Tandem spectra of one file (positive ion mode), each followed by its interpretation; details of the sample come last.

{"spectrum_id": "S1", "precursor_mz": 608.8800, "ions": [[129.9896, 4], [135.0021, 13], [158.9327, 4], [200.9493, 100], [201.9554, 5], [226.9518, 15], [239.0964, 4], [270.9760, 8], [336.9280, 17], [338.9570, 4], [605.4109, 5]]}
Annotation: Likely inorganic or metal-containing ion. Estimated probability 0.80. tR 10.2 min.

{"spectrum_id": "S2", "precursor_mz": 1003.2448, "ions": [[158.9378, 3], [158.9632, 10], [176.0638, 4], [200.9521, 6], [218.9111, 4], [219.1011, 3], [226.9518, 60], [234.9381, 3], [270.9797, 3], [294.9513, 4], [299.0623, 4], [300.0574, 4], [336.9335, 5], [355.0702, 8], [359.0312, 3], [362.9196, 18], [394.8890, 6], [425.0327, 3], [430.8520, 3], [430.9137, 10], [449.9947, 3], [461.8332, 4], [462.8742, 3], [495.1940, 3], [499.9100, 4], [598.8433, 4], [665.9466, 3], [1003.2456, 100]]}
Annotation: Likely siloxane background ion. A better scan would help confirm this. Estimated probability 0.93. tR 10.2 min.

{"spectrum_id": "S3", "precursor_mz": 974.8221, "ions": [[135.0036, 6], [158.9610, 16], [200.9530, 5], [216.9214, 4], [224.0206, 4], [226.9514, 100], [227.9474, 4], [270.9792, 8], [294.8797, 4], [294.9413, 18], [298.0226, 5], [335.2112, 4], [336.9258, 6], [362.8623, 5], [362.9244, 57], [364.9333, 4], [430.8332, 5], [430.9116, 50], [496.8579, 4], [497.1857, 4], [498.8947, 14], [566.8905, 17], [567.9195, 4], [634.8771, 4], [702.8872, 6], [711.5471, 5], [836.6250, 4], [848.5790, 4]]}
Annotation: Probably not a sample metabolite as such: salt cluster ion, C14H14O28Na15+. Estimated probability 0.65. tR 10.2 min.

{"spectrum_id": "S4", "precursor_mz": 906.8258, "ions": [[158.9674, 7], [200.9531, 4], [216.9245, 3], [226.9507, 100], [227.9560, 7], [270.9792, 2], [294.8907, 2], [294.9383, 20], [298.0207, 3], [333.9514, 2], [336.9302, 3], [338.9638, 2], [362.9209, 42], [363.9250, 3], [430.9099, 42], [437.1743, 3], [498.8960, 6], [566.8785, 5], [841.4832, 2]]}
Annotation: Probably not a sample metabolite as such: salt cluster ion, C13H13O26Na14+. Estimated probability 0.90. tR 10.2 min.

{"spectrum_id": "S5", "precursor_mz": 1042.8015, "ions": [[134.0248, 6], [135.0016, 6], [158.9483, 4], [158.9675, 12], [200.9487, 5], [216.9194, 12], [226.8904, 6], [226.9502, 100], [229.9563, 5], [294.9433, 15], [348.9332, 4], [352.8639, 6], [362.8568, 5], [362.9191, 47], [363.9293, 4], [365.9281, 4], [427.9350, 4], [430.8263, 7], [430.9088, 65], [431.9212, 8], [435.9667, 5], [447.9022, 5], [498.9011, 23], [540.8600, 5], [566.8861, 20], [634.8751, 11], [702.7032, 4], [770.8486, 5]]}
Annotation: Probably not a sample metabolite as such: salt cluster ion, C15H13O28F3Na15+. Estimated probability 0.95. tR 10.2 min.

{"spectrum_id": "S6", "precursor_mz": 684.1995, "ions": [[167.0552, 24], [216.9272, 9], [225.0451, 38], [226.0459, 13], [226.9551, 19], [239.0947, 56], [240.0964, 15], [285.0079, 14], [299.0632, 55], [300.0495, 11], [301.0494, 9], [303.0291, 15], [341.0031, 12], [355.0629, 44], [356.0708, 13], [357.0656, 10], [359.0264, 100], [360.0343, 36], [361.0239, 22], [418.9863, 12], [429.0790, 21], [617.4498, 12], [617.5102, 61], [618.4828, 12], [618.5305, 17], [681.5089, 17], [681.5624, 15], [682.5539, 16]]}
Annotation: Likely siloxane background ion. A better scan would help confirm this. Estimated probability 0.93. tR 10.3 min.

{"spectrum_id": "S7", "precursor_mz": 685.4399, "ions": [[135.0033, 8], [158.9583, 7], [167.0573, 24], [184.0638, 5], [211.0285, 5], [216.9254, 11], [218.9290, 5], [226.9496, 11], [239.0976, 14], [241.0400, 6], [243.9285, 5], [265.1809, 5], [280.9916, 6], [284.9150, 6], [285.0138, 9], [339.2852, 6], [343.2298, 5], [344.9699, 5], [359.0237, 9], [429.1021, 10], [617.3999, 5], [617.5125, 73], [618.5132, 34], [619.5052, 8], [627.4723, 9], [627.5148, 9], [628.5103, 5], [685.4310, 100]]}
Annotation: Likely siloxane background ion. A better scan would help confirm this. Estimated probability 0.91. tR 10.4 min.

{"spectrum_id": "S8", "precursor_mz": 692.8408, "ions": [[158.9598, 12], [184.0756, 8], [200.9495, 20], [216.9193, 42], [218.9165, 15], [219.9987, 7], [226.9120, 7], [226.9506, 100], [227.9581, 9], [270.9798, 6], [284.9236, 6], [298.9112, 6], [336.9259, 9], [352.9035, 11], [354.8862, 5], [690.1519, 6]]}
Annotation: Likely inorganic or metal-containing ion. Estimated probability 0.80. tR 10.4 min.

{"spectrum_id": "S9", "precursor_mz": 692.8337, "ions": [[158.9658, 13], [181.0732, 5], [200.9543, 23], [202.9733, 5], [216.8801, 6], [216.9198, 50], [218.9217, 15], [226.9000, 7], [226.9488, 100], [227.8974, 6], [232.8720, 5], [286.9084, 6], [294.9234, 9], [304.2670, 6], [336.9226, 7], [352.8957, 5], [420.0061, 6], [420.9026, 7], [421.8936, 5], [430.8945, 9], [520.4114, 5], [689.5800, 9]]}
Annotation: Likely inorganic or metal-containing ion. Estimated probability 0.80. tR 10.5 min.

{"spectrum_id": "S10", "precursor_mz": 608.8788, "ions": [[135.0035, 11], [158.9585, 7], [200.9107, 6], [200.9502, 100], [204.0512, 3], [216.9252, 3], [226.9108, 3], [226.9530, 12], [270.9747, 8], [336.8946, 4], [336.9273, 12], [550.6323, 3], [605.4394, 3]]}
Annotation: Likely inorganic or metal-containing ion. Estimated probability 0.80. tR 10.5 min.

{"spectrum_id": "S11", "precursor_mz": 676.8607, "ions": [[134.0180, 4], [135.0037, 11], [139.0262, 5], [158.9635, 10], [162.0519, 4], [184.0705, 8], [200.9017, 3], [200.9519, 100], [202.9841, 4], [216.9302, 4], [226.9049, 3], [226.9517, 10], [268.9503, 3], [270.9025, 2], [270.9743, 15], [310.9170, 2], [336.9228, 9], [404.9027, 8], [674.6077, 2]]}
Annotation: Likely inorganic or metal-containing ion. Estimated probability 0.80. tR 10.5 min.

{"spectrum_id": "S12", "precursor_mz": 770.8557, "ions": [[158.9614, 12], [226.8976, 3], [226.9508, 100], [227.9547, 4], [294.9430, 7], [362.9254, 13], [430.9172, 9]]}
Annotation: Probably not a sample metabolite as such: salt cluster ion, C11H7O18F6Na10+. A better scan would help confirm this. Estimated probability 0.88. tR 10.6 min.

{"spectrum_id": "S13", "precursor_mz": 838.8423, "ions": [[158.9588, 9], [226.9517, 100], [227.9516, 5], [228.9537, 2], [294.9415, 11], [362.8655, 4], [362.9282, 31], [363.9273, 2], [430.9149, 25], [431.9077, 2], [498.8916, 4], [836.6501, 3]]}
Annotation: Probably not a sample metabolite as such: salt cluster ion, C12H8O20F6Na11+. Estimated probability 0.89. tR 10.6 min.

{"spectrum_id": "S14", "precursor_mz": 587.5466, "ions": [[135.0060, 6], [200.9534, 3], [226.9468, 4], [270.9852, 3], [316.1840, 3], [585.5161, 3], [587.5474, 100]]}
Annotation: Likely inorganic or metal-containing ion. Estimated probability 0.80. tR 10.7 min.

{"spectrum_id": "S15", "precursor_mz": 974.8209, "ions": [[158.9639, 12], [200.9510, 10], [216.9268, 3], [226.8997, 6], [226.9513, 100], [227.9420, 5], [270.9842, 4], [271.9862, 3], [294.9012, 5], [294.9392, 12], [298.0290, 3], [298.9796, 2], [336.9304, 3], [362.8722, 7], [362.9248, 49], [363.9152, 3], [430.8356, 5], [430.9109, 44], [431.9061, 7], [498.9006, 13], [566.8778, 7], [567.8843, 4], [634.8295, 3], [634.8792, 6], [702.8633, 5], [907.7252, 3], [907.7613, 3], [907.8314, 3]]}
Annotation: Probably not a sample metabolite as such: salt cluster ion, C14H14O28Na15+. Estimated probability 0.65. tR 10.7 min.

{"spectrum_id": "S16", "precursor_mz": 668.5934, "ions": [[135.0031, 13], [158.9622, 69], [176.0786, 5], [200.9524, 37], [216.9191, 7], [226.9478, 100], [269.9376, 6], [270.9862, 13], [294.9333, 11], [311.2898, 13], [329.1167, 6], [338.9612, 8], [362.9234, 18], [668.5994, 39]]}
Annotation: Ion formula probably C44H78NO3+. A better scan would help confirm this. Much of the strong signal is not assigned to this ion. tR 10.7 min.

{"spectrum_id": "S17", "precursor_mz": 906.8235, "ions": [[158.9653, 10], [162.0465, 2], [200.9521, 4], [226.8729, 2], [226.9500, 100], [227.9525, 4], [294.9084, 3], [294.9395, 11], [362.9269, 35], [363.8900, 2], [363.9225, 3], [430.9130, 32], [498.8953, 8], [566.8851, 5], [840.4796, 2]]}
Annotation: Probably not a sample metabolite as such: salt cluster ion, C13H13O26Na14+. Estimated probability 0.90. tR 10.7 min.

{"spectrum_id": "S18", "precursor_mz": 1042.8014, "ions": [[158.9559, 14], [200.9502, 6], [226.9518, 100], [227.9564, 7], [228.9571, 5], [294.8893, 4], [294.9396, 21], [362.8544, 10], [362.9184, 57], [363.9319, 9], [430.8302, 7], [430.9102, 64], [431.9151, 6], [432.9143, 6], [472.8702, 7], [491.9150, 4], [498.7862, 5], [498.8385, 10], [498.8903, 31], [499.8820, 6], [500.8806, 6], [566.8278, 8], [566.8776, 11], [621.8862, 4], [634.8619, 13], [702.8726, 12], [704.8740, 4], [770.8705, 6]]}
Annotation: Ion formula probably C64H109NNaO8+. This ion alone may not settle the call. Much of the strong signal is not assigned to this ion. tR 10.7 min.

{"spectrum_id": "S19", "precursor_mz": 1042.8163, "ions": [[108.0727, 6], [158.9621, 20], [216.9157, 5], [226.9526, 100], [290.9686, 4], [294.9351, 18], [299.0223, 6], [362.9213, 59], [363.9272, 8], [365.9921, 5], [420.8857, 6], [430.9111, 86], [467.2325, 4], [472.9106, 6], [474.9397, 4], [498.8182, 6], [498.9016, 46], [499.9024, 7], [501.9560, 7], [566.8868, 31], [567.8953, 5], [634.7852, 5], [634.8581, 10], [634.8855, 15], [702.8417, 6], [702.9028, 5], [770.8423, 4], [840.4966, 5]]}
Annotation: Probably not a sample metabolite as such: salt cluster ion, C15H11O26F6Na14+. Estimated probability 0.94. tR 10.8 min.

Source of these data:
Source given for the study: animalia
Instrument: maXis
Preparation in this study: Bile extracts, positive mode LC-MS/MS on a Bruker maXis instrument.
Material: bile
Method: positive mode LC-MS/MS, maXis
Data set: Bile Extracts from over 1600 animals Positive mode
